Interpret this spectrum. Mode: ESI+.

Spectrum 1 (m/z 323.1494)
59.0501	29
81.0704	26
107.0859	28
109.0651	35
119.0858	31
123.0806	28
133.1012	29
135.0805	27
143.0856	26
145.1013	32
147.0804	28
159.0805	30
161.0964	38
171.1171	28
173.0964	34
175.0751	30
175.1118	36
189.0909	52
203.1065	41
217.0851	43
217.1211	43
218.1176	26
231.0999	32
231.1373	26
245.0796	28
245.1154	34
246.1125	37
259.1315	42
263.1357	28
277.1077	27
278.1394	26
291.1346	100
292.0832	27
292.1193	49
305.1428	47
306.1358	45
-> Losses from the precursor: C2H6O to 277.1077, C6H10O5 to 161.0964, C6H12O6 to 143.0856. By mass alone: 171.1171 C13H15+, 145.1013 C11H13+, 143.0856 C11H11+, 135.0805 C9H11O+, 119.0858 C9H11+, 109.0651 C7H9O+, 107.0859 C8H11+, 81.0704 C6H9+. Formula: undetermined. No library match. RT = 334 s

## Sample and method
Source given for the study: environmental samples
Preparation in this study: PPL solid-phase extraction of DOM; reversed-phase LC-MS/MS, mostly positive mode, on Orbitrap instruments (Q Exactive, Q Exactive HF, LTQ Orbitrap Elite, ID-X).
This injection: material: marine dissolved organic matter, PPL extract; method: laboratory 12; extract: PPL solid-phase extraction
Dataset: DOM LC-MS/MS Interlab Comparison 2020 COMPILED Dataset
